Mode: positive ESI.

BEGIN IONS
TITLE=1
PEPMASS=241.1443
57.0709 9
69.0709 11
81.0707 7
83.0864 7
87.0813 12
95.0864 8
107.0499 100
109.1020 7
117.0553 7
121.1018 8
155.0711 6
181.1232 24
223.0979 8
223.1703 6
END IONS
Ion C13H21O4+, likely [M+H]+ of C13H20O4; structure open. RT 1108 s.
Annotated peaks: 57.0709 = C4H9+ | 69.0709 = C5H9+ | 81.0707 = C6H9+ | 83.0864 = C6H11+ | 87.0813 = C5H11O+ | 95.0864 = C7H11+ | 107.0499 = C7H7O+ | 109.1020 = C8H13+ | 117.0553 = C5H9O3+ | 121.1018 = C9H13+ | 155.0711 = C8H11O3+ (loss of C5H10O) | 181.1232 = C11H17O2+ (loss of C2H4O2)

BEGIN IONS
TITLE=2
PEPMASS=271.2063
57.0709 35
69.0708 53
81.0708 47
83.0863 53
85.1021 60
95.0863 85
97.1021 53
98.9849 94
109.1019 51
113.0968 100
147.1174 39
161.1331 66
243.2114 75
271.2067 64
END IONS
Best ion formula, uncertain: C19H27O+. RT 1108 s.
Annotated peaks: 57.0709 = C4H9+ | 69.0708 = C5H9+ | 81.0708 = C6H9+ | 83.0863 = C6H11+ | 85.1021 = C6H13+ | 95.0863 = C7H11+ | 97.1021 = C7H13+ | 109.1019 = C8H13+ | 113.0968 = C7H13O+ | 147.1174 = C11H15+ | 161.1331 = C12H17+ | 243.2114 = C18H27+ (loss of CO) | 271.2067 = C19H27O+ precursor

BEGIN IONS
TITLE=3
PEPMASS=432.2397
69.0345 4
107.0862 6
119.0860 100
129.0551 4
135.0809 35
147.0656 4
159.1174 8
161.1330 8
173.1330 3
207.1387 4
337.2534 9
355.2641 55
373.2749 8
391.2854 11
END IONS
Best ion formula, uncertain: C24H34NO6+. This spectrum alone may not be enough to confirm it. RT 1110 s.
Annotated peaks: 107.0862 = C8H11+ | 119.0860 = C9H11+ | 129.0551 = C6H9O3+ | 135.0809 = C9H11O+ | 159.1174 = C12H15+ | 161.1330 = C12H17+

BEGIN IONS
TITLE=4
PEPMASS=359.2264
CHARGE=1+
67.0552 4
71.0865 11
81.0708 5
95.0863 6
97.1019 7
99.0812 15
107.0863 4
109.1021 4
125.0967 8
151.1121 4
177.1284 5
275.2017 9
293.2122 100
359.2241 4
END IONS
By mass alone: 125.0967 C8H13O+, 99.0812 C6H11O+, 97.1019 C7H13+, 95.0863 C7H11+, 71.0865 C5H11+. Tentative formulas, best first: C19H35O4S+, score 0.44. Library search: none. RT 1116 s.

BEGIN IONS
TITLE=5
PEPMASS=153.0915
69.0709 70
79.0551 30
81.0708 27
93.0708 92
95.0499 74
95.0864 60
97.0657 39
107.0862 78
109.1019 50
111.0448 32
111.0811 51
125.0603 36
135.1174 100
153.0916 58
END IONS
Ion formula C9H13O2+; adduct and structure open. RT 1118 s.
Annotated peaks: 69.0709 = C5H9+ (loss of C4H4O2) | 79.0551 = C6H7+ (loss of C3H6O2) | 81.0708 = C6H9+ (loss of C3H4O2) | 93.0708 = C7H9+ (loss of C2H4O2) | 95.0499 = C6H7O+ (loss of C3H6O) | 95.0864 = C7H11+ (loss of C2H2O2) | 97.0657 = C6H9O+ (loss of C3H4O) | 107.0862 = C8H11+ (loss of CH2O2) | 109.1019 = C8H13+ (loss of CO2) | 111.0448 = C6H7O2+ (loss of C3H6) | 111.0811 = C7H11O+ (loss of C2H2O) | 125.0603 = C7H9O2+ (loss of C2H4) | 153.0916 = C9H13O2+ precursor

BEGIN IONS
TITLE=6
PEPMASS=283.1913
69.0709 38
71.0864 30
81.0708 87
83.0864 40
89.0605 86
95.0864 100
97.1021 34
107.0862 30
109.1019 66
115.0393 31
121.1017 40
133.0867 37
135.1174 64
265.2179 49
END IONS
Ion C16H27O4+, likely [M+H]+ of C16H26O4; structure open. RT 1119 s.
Annotated peaks: 69.0709 = C5H9+ | 71.0864 = C5H11+ | 81.0708 = C6H9+ | 83.0864 = C6H11+ | 95.0864 = C7H11+ | 97.1021 = C7H13+ | 107.0862 = C8H11+ | 109.1019 = C8H13+ | 115.0393 = C5H7O3+ | 121.1017 = C9H13+ | 135.1174 = C10H15+

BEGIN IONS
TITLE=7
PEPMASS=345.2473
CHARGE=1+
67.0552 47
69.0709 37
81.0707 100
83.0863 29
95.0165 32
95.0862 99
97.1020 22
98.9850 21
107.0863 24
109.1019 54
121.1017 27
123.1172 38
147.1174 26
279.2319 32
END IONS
By mass alone: 123.1172 C9H15+, 121.1017 C9H13+, 109.1019 C8H13+, 107.0863 C8H11+, 97.1020 C7H13+, 95.0862 C7H11+, 83.0863 C6H11+, 81.0707 C6H9+, 69.0709 C5H9+, 67.0552 C5H7+. Tentative formulas, best first: C19H37O3S+, score 0.44. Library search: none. RT 1120 s.

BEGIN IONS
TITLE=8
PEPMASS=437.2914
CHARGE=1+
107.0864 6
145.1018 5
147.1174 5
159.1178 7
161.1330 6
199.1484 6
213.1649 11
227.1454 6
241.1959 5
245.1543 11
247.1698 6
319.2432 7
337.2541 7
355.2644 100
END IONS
Ion C25H41O6+, likely [M+H]+ of C25H40O6; structure open. Class: Steroids and steroid derivatives. RT 1122 s.
Annotated peaks: 107.0864 = C8H11+ | 145.1018 = C11H13+ | 147.1174 = C11H15+ | 159.1178 = C12H15+ | 161.1330 = C12H17+ | 199.1484 = C15H19+ | 213.1649 = C16H21+ | 227.1454 = C16H19O+ | 241.1959 = C18H25+ | 245.1543 = C16H21O2+ | 247.1698 = C16H23O2+ | 319.2432 = C24H31+ | 337.2541 = C24H33O+ | 355.2644 = C24H35O2+ (loss of CH6O4)

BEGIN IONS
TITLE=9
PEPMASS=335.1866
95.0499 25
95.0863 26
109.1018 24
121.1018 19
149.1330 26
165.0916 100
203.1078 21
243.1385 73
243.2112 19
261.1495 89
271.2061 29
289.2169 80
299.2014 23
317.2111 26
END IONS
Ion C19H27O5+, likely [M+H]+ of C19H26O5; structure open. RT 1123 s.
Annotated peaks: 95.0499 = C6H7O+ | 95.0863 = C7H11+ | 109.1018 = C8H13+ | 121.1018 = C9H13+ | 149.1330 = C11H17+ | 165.0916 = C10H13O2+ | 203.1078 = C13H15O2+ | 243.1385 = C16H19O2+ (loss of C3H8O3) | 261.1495 = C16H21O3+ (loss of C3H6O2)
Structure candidates for C19H26O5 [M+H]+, most likely first: Cc1c(C)c2c(c(C)c1O)CCC(C)(CCC(=O)C(C)C(=O)O)O2 (in silico) (14%) | C=C(CC(=O)Oc1c(C)c(C)c2c(c1C)CCC(C)(CC)O2)OO (5%) | other (81%)

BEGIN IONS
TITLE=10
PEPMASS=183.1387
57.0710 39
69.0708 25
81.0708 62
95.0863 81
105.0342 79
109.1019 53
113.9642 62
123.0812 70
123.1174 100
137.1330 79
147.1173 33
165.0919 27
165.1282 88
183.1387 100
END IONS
Ion C11H19O2+, likely [M+H]+ of C11H18O2; structure open. RT 1123 s.
Annotated peaks: 57.0710 = C4H9+ | 69.0708 = C5H9+ | 81.0708 = C6H9+ | 95.0863 = C7H11+ (loss of C4H8O2) | 109.1019 = C8H13+ (loss of C3H6O2) | 123.0812 = C8H11O+ (loss of C3H8O) | 123.1174 = C9H15+ (loss of C2H4O2) | 137.1330 = C10H17+ (loss of CH2O2) | 147.1173 = C11H15+ (loss of 2 H2O) | 165.1282 = C11H17O+ (loss of H2O) | 183.1387 = C11H19O2+ precursor

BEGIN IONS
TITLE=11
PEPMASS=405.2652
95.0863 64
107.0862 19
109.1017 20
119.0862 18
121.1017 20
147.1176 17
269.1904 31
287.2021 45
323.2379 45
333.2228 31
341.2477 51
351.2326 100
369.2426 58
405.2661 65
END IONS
Ion C24H37O5+, likely [M+H]+ of C24H36O5; structure open. RT 1125 s.
Annotated peaks: 95.0863 = C7H11+ | 107.0862 = C8H11+ | 109.1017 = C8H13+ | 119.0862 = C9H11+ | 121.1017 = C9H13+ | 147.1176 = C11H15+ | 269.1904 = C19H25O+ | 287.2021 = C19H27O2+ | 323.2379 = C23H31O+ (loss of CH6O4) | 333.2228 = C24H29O+ (loss of H8O4) | 351.2326 = C24H31O2+ (loss of 3 H2O) | 405.2661 = C24H37O5+ precursor
Structure candidates for C24H36O5 [M+H]+, most likely first: CC(C=CC(=O)O)C1CCC2C3C(O)C(=O)C4CC(O)CCC4(C)C3CCC12C (in silico) (10%) | CC(C=CC(=O)O)C1CCC2C3CC(=O)C4CC(O)C(O)CC4(C)C3CCC12C (in silico) (4%) | 3alpha-Hydroxy-1,7-dioxo-5beta-cholan-24-oic Acid, CC(CCC(=O)O)C1CCC2C3C(=O)CC4CC(O)CC(=O)C4(C)C3CCC12C (4%) | other (82%)

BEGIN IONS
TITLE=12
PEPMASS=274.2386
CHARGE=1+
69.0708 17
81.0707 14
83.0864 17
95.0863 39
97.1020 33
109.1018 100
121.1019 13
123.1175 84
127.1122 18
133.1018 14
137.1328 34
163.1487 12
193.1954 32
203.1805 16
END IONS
Ion C15H32NO3+, likely [M+NH4]+ of C15H28O3; structure open. RT 1127 s.
Annotated peaks: 69.0708 = C5H9+ | 81.0707 = C6H9+ | 83.0864 = C6H11+ | 95.0863 = C7H11+ | 97.1020 = C7H13+ | 109.1018 = C8H13+ | 121.1019 = C9H13+ | 123.1175 = C9H15+ | 127.1122 = C8H15O+ | 133.1018 = C10H13+ | 137.1328 = C10H17+ | 163.1487 = C12H19+ | 193.1954 = C14H25+ (loss of CH7NO3) | 203.1805 = C15H23+ (loss of H9NO3)

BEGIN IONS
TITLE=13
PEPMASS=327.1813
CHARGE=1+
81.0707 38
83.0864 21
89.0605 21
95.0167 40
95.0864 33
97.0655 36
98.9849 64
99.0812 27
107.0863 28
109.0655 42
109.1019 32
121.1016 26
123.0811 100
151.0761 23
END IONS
By mass alone: 123.0811 C8H11O+, 121.1016 C9H13+, 109.1019 C8H13+, 109.0655 C7H9O+, 107.0863 C8H11+, 99.0812 C6H11O+, 97.0655 C6H9O+, 95.0864 C7H11+, 89.0605 C4H9O2+, 83.0864 C6H11+, 81.0707 C6H9+. Possible markers: 89.0605 (polyethylene glycol unit). No confident formula. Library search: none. RT 1128 s.

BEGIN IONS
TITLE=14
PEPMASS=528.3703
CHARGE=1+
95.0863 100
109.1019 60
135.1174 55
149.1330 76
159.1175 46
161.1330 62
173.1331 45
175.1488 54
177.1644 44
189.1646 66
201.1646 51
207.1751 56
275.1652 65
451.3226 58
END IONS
Ion C32H50NO5+, likely [M+NH4]+ of C32H46O5; structure open. RT 1128 s.
Annotated peaks: 95.0863 = C7H11+ | 109.1019 = C8H13+ | 135.1174 = C10H15+ | 149.1330 = C11H17+ | 159.1175 = C12H15+ | 161.1330 = C12H17+ | 173.1331 = C13H17+ | 175.1488 = C13H19+ | 177.1644 = C13H21+ | 189.1646 = C14H21+ | 201.1646 = C15H21+ | 207.1751 = C14H23O+ | 275.1652 = C17H23O3+ | 451.3226 = C30H43O3+ (loss of C2H7NO2)

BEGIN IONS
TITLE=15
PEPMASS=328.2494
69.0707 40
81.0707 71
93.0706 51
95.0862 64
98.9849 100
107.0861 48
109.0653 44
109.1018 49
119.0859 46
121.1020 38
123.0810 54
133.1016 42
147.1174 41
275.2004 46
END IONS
Ion C18H34NO4+, likely [M+NH4]+ of C18H30O4; structure open. RT 1128 s.
Annotated peaks: 69.0707 = C5H9+ | 81.0707 = C6H9+ | 93.0706 = C7H9+ | 95.0862 = C7H11+ | 107.0861 = C8H11+ | 109.0653 = C7H9O+ | 109.1018 = C8H13+ | 119.0859 = C9H11+ | 121.1020 = C9H13+ | 123.0810 = C8H11O+ | 133.1016 = C10H13+ | 147.1174 = C11H15+

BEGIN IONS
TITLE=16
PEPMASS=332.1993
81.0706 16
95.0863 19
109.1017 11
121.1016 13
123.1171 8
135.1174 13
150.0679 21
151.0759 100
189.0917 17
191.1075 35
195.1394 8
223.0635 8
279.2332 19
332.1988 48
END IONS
By mass alone: 135.1174 C10H15+, 123.1171 C9H15+, 121.1016 C9H13+, 109.1017 C8H13+, 95.0863 C7H11+, 81.0706 C6H9+. Tentative formulas, best first: C18H26N3O3+, score 0.45. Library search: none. RT 1129 s.

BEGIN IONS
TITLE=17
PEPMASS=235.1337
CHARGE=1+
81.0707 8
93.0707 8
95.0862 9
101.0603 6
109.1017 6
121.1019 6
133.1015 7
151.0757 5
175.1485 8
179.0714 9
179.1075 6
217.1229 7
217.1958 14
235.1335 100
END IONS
Ion formula C14H19O3+; adduct and structure open. RT 1131 s.
Annotated peaks: 81.0707 = C6H9+ | 93.0707 = C7H9+ | 95.0862 = C7H11+ | 101.0603 = C5H9O2+ | 109.1017 = C8H13+ | 121.1019 = C9H13+ | 133.1015 = C10H13+ | 151.0757 = C9H11O2+ (loss of C5H8O) | 179.0714 = C10H11O3+ (loss of C4H8) | 179.1075 = C11H15O2+ (loss of C3H4O) | 217.1229 = C14H17O2+ (loss of H2O) | 235.1335 = C14H19O3+ precursor

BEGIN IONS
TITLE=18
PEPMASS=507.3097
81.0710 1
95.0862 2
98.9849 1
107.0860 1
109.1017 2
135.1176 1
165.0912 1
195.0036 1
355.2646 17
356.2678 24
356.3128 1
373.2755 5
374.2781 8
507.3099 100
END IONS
Ion formula C30H44NaO5+; adduct and structure open. Another ion of the same compound would help confirm this. RT 1133 s.

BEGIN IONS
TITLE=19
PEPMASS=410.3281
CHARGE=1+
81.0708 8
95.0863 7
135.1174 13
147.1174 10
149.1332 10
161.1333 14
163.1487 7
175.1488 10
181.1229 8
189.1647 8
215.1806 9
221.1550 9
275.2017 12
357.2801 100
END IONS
Likely Deoxycholic acid, CC(CCC(=O)O)C1CCC2C3CCC4CC(O)CCC4(C)C3CC(O)C12C or a close isomer (C24H40O4, [M+NH4]+). RT 1138 s.
Annotated peaks: 81.0708 = C6H9+ | 95.0863 = C7H11+ | 135.1174 = C10H15+ | 147.1174 = C11H15+ | 149.1332 = C11H17+ | 161.1333 = C12H17+ | 163.1487 = C12H19+ | 175.1488 = C13H19+ | 181.1229 = C11H17O2+ | 189.1647 = C14H21+ | 215.1806 = C16H23+ | 221.1550 = C14H21O2+ | 357.2801 = C24H37O2+ (loss of 2 H2O + NH3)
Structure candidates for C24H40O4 [M+NH4]+, most likely first: Deoxycholic acid, CC(CCC(=O)O)C1CCC2C3CCC4CC(O)CCC4(C)C3CC(O)C12C (41%) | Hyodeoxycholic acid, CC(CCC(=O)O)C1CCC2C3CC(O)C4CC(O)CCC4(C)C3CCC12C (8%) | ChenoDeoxyCholic acid, CC(CCC(=O)O)C1CCC2C3C(O)CC4CC(O)CCC4(C)C3CCC12C (8%) | CC(CCC(=O)O)C1CCC2C3CCC4CC(O)CCC4(C)C3C(O)CC12C (4%) | 11beta,12beta-Dihydroxy-5beta-cholan-24-oic Acid, CC(CCC(=O)O)C1CCC2C3CCC4CCCCC4(C)C3C(O)C(O)C12C (4%) | other (35%)

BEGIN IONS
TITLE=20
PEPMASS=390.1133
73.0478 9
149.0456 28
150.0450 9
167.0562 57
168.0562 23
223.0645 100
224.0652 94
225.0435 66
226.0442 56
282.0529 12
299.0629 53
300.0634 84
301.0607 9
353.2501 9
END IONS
Reads as siloxane background ion. RT 1138 s.

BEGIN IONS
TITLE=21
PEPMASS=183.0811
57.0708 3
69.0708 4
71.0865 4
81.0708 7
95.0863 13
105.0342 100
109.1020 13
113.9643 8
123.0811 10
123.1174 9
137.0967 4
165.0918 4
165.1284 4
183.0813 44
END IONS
[M+H]+ of C13H10O, probably Benzophenone, O=C(c1ccccc1)c1ccccc1. RT 1139 s.
Annotated peaks: 105.0342 = C7H5O+ benzoyl | 183.0813 = C13H11O+ precursor
Structure candidates for C13H10O [M+H]+, most likely first: Benzophenone, O=C(c1ccccc1)c1ccccc1 (72%) | other (28%)

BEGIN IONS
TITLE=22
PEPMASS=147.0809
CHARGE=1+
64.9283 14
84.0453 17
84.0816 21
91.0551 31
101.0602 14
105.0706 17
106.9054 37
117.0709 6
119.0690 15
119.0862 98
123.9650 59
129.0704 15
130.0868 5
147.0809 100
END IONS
Precursor loses H2O to 129.0704, CO to 119.0862, C2H2O to 105.0706. By mass alone: 129.0704 C10H9+, 119.0862 C9H11+, 117.0709 C9H9+, 105.0706 C8H9+, 91.0551 C7H7+, 84.0816 C5H10N+. Possible markers: 91.0551 (benzyl or tropylium), 84.0816 (lysine or pipecolate immonium). No confident formula. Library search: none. RT 1139 s.

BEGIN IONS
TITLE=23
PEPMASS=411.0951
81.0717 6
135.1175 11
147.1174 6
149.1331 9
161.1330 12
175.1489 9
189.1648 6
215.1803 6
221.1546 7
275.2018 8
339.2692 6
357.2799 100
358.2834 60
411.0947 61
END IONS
By mass alone: 161.1330 C12H17+, 149.1331 C11H17+, 147.1174 C11H15+, 135.1175 C10H15+. No confident formula. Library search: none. RT 1140 s.

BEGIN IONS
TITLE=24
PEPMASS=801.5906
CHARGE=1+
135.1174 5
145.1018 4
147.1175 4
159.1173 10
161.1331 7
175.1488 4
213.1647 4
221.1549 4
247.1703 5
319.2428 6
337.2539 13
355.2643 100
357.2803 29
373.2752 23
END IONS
By mass alone: 161.1331 C12H17+, 159.1173 C12H15+, 135.1174 C10H15+. No confident formula. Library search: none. RT 1140 s.

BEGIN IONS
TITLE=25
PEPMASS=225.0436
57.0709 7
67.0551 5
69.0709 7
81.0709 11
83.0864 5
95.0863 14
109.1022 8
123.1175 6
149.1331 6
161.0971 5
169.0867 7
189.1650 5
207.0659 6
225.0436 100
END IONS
By mass alone: 83.0864 C6H11+, 81.0709 C6H9+, 69.0709 C5H9+, 67.0551 C5H7+, 57.0709 C4H9+. No confident formula. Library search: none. RT 1142 s.

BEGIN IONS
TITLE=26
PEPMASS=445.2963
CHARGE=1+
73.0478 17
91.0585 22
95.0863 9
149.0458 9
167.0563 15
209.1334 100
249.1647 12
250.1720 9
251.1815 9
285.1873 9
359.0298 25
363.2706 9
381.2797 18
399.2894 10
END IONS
Best ion formula, uncertain: C27H41O5+. RT 1143 s.
Annotated peaks: 95.0863 = C7H11+ | 149.0458 = C5H9O5+ | 209.1334 = C16H17+ | 251.1815 = C19H23+ | 285.1873 = C19H25O2+ | 363.2706 = C26H35O+ (loss of CH6O4) | 381.2797 = C26H37O2+ (loss of CH2O2 + H2O)

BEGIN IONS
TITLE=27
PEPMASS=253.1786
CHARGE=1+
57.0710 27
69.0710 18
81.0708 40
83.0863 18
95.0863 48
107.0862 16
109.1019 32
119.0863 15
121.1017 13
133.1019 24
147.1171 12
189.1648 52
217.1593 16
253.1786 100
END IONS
Ion C13H26NaO3+, likely [M+Na]+ of C13H26O3; structure open. Another ion of the same compound would help confirm this. RT 1143 s.
Annotated peaks: 57.0710 = C4H9+ | 69.0710 = C5H9+ | 81.0708 = C6H9+ | 83.0863 = C6H11+ | 95.0863 = C7H11+ | 107.0862 = C8H11+ | 109.1019 = C8H13+ | 119.0863 = C9H11+ | 121.1017 = C9H13+ | 133.1019 = C10H13+ | 147.1171 = C11H15+ | 253.1786 = C13H26NaO3+ precursor

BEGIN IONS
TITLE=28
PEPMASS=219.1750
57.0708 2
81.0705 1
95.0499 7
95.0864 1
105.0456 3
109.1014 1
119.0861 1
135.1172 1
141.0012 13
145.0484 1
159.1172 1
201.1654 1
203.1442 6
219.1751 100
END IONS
Ion C15H23O+, likely [M+H]+ of C15H22O; structure open. RT 1143 s.

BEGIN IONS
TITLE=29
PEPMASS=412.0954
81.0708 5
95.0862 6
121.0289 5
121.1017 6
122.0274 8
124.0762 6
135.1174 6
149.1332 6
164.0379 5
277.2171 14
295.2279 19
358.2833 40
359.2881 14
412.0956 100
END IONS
By mass alone: 149.1332 C11H17+, 135.1174 C10H15+, 121.1017 C9H13+, 95.0862 C7H11+, 81.0708 C6H9+. No confident formula. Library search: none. RT 1143 s.

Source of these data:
Species: Mus musculus
MS platform: Q-Exactive
Study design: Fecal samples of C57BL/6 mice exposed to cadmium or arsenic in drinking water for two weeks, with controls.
Sample: method: nanoLC Q-Exactive positive DDA; time: 2 weeks exposure; material: feces; strain: C57BL/6; medium: drinking water
Data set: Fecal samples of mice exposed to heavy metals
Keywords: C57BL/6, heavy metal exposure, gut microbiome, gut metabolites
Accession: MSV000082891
